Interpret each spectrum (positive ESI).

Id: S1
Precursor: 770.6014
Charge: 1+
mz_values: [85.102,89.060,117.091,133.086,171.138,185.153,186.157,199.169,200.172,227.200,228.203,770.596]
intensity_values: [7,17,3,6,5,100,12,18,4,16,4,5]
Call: Low-mass fragments fit 89.060 C4H9O2+, 85.102 C6H13+. Often a marker: 89.060 (polyethylene glycol unit); isomers are possible. Formula: undetermined. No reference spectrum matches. Eluted at 369 s.

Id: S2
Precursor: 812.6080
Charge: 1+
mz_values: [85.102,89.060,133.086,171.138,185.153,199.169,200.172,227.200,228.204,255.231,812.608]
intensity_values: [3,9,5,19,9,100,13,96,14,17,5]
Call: [M+NH4]+ of C42H82O13; probably CCCCCCCCCCCC(=O)OCCOCCOCCOCCOCCOCCOCCOCCOCCOCCOC(=O)CCCCCCCCC or a near isomer. Eluted at 369 s.
Peak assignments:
  89.060 C4H9O2+
  171.138 C10H19O2+
  185.153 C11H21O2+
  199.169 C12H23O2+
  227.200 C14H27O2+
  255.231 C16H31O2+
  812.608 precursor
Possible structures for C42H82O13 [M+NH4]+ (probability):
  CCCCCCCCCCCC(=O)OCCOCCOCCOCCOCCOCCOCCOCCOCCOCCOC(=O)CCCCCCCCC, p=0.75
  not listed, p=0.25

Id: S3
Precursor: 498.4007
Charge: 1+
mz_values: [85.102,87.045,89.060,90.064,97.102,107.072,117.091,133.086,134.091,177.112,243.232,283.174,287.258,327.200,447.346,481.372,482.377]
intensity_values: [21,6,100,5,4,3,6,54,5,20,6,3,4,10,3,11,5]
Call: Tentatively CCCCCCCCCCCOCCOCCOCCOCCOCCOCCOCCO or a related isomer (C25H52O8, [M+NH4]+). Eluted at 370 s.
Peak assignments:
  85.102 C6H13+
  87.045 C4H7O2+
  89.060 C4H9O2+
  117.091 C6H13O2+
  177.112 C8H17O4+
  243.232 C15H31O2+
  327.200 C14H31O8+
  481.372 C25H53O8+ (NH3 lost)
Possible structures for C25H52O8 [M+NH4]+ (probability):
  CCCCCCCCCCCOCCOCCOCCOCCOCCOCCOCCO, p=0.56
  not listed, p=0.44

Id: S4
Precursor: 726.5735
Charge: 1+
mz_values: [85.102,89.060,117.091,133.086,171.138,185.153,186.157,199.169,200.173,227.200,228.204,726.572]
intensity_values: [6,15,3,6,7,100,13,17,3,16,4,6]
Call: Tentatively CCCCCCCCCCCC(=O)OCCOCCOCCOCCOCCOCCOCCOCCOCCOCCCCCCCC or a related isomer (C38H76O11, [M+NH4]+). A better scan would help confirm this. Eluted at 370 s.
Peak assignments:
  85.102 C6H13+
  171.138 C10H19O2+
  185.153 C11H21O2+
  199.169 C12H23O2+
  227.200 C14H27O2+
  726.572 precursor
Possible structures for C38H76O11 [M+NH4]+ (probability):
  CCCCCCCCCCCC(=O)OCCOCCOCCOCCOCCOCCOCCOCCOCCOCCCCCCCC, p=0.65
  not listed, p=0.35

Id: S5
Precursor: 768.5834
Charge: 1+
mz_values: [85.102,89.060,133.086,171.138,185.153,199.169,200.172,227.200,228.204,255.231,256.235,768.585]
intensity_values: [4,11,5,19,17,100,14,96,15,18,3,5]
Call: Ion C40H82NO12+, likely [M+NH4]+ of C40H78O12; structure open. Eluted at 370 s.
Peak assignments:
  89.060 C4H9O2+
  171.138 C10H19O2+
  185.153 C11H21O2+
  199.169 C12H23O2+
  227.200 C14H27O2+
  255.231 C16H31O2+
  768.585 precursor
Possible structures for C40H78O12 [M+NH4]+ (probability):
  CCCCCCCCCCCC(=O)OCCOCCOCCOCCOCCOCCOCCOCCOCCOC(=O)CCCCCCCCC, p=0.43
  CCCCCCCCCCCCCC(=O)OCCOCCOCCOCCOCCOCCOCCOCCOCCOC(=O)CCCCCCC (in silico), p=0.03
  not listed, p=0.54

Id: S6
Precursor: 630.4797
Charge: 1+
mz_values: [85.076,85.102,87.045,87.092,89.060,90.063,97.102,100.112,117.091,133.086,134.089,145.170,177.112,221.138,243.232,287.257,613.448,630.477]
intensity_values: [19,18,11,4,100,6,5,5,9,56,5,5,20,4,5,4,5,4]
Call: Tentatively CCCCCCCCCCCOCCOCCOCCOCCOCCOCCOCCOCCOCCOCCO or a related isomer (C31H64O11, [M+NH4]+). Class: Organooxygen compounds. Eluted at 372 s.
Peak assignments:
  85.102 C6H13+
  87.045 C4H7O2+
  89.060 C4H9O2+
  97.102 C7H13+
  117.091 C6H13O2+
  177.112 C8H17O4+
  221.138 C10H21O5+
  243.232 C15H31O2+
  287.257 C17H35O3+
  630.477 precursor
Possible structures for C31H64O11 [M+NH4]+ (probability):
  CCCCCCCCCCCOCCOCCOCCOCCOCCOCCOCCOCCOCCOCCO, p=0.56
  not listed, p=0.44

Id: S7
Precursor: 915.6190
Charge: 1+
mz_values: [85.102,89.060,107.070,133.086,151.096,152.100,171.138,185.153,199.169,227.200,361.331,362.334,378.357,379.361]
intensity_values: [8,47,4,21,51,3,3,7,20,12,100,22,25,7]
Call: Low-mass fragments fit 89.060 C4H9O2+, 85.102 C6H13+. Often a marker: 89.060 (polyethylene glycol unit); isomers are possible. Formula: undetermined. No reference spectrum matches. Eluted at 372 s.

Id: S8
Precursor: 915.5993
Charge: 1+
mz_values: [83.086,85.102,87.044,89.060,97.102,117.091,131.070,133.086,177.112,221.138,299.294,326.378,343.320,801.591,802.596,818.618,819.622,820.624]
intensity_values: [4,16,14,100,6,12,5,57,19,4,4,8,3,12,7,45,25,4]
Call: Low-mass fragments fit 117.091 C6H13O2+, 97.102 C7H13+, 89.060 C4H9O2+, 87.044 C4H7O2+, 85.102 C6H13+. Often a marker: 89.060 (polyethylene glycol unit); isomers are possible. Formula: undetermined. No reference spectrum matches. Eluted at 380 s.

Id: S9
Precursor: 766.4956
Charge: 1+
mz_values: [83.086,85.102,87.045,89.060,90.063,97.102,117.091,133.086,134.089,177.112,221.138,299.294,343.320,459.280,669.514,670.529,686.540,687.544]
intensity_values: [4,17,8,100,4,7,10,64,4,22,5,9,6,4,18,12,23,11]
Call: Mass differences fit SO3 to 686.540. Low-mass fragments fit 117.091 C6H13O2+, 97.102 C7H13+, 89.060 C4H9O2+, 87.045 C4H7O2+, 85.102 C6H13+. Often a marker: 89.060 (polyethylene glycol unit); isomers are possible. Formula: undetermined. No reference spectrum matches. Eluted at 381 s.

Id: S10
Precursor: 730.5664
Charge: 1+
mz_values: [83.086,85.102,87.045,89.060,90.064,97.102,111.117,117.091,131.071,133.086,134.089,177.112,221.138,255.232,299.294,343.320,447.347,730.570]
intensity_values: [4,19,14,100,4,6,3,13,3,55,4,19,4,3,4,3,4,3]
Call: Tentatively CCCCCCCCCCCCCCCOCCOCCOCCOCCOCCOCCOCCOCCOCCOCCOCCO or a related isomer (C37H76O12, [M+NH4]+). Eluted at 382 s.
Peak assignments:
  83.086 C6H11+
  85.102 C6H13+
  87.045 C4H7O2+
  89.060 C4H9O2+
  97.102 C7H13+
  117.091 C6H13O2+
  177.112 C8H17O4+
  221.138 C10H21O5+
  299.294 C19H39O2+
  730.570 precursor
Possible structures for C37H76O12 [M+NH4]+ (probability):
  CCCCCCCCCCCCCCCOCCOCCOCCOCCOCCOCCOCCOCCOCCOCCOCCO, p=0.41
  not listed, p=0.59

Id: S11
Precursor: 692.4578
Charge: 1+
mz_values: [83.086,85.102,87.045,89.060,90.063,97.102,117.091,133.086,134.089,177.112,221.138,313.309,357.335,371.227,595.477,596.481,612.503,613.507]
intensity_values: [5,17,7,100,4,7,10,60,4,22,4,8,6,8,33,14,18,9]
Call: Tentative composition C35H66NO12+. This spectrum alone may not be enough to confirm it. Eluted at 397 s.
Peak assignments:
  83.086 C6H11+
  85.102 C6H13+
  87.045 C4H7O2+
  89.060 C4H9O2+
  97.102 C7H13+
  117.091 C6H13O2+
  177.112 C8H17O4+
  221.138 C10H21O5+
  313.309 C20H41O2+
  357.335 C22H45O3+
  371.227 C16H35O9+
Possible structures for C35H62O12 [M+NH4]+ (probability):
  CCCCCCCCc1ccc(OCCOCCOCCOCCOCCOCCOCCOCCOCCOCCC(=O)O)cc1, p=0.08
  CCCCCCCCc1ccc(OCCOCCOCCOCCOCCOCCOCCOCCOCCOCC(=O)OC)cc1, p=0.03
  not listed, p=0.89

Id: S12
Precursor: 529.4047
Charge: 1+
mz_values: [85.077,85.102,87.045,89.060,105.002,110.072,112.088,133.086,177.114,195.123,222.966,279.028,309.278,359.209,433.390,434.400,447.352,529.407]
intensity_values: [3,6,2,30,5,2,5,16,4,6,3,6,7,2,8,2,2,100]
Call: Ion C28H58NaO7+, likely [M+Na]+ of C28H58O7; structure open. Another ion of the same compound would help confirm this. Eluted at 399 s.
Peak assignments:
  85.102 C6H13+
  195.123 C8H19O5+
  309.278 C18H38NaO2+
  433.390 C25H53O5+ (C3H5NaO2 lost)
  529.407 precursor

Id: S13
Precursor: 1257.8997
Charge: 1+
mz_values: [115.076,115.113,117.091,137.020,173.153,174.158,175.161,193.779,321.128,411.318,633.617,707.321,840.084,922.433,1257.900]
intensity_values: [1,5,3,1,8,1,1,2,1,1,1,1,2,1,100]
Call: Low-mass fragments fit 117.091 C6H13O2+, 115.076 C6H11O2+. Formula: undetermined. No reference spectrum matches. Eluted at 403 s.

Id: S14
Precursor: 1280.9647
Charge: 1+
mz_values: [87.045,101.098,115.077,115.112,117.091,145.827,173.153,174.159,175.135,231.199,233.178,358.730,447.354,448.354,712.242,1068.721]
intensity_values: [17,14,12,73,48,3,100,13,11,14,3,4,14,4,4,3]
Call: Low-mass fragments fit 117.091 C6H13O2+, 115.112 C7H15O+. Formula: undetermined. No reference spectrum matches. Eluted at 407 s.

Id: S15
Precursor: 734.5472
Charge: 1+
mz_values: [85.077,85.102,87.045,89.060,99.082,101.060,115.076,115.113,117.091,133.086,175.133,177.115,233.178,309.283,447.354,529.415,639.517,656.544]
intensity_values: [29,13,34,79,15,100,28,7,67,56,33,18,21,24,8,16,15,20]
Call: Low-mass fragments fit 117.091 C6H13O2+, 115.076 C6H11O2+, 101.060 C5H9O2+, 89.060 C4H9O2+, 87.045 C4H7O2+, 85.077 C4H9N2+. Often a marker: 89.060 (polyethylene glycol unit); isomers are possible. Formula: undetermined. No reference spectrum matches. Eluted at 408 s.

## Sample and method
Source given for the study: environmental samples
Mass spectrometer: Q Exactive
Material: surface swab
Setting: roommates apartment
Extract: 50% ethanol swab
Study: MS Human Habitat Group 4
Tags: Room, floor, furniture, environment
MassIVE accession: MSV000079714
